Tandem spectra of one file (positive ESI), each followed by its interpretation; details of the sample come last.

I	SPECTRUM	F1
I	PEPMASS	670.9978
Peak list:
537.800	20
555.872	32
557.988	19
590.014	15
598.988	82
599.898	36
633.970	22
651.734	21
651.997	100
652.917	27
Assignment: Likely inorganic or metal-containing ion. Confidence 0.65. Retention time: 2.7 min.

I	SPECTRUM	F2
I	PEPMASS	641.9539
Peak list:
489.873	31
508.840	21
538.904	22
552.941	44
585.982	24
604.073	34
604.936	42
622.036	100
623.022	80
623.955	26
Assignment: Likely inorganic or metal-containing ion. Confidence 0.65. Retention time: 3.8 min.

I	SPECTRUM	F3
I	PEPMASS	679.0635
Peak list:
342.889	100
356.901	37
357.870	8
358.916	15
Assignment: Likely inorganic or metal-containing ion. Confidence 0.65. Retention time: 4.7 min.

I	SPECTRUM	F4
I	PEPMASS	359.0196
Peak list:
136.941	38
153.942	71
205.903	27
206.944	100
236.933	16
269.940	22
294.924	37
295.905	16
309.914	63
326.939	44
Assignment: Likely inorganic or metal-containing ion. Confidence 0.65. Retention time: 5.9 min.

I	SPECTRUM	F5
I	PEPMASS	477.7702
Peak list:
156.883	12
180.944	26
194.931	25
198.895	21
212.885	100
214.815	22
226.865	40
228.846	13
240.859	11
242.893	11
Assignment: Likely inorganic or metal-containing ion. Confidence 0.65. Retention time: 12.7 min.

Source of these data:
Organism or sample type: Fungi
Mass spectrometer: amaZon X
Preparation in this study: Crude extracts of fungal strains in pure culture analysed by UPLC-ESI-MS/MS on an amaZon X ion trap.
Setting: root endosphere isolate
Method: UPLC-ESI-MS/MS, amaZon X
Material: crude extract of pure fungal culture
Data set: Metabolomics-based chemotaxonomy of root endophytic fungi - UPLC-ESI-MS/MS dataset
Tags: Endophytes, Fungi
Accession: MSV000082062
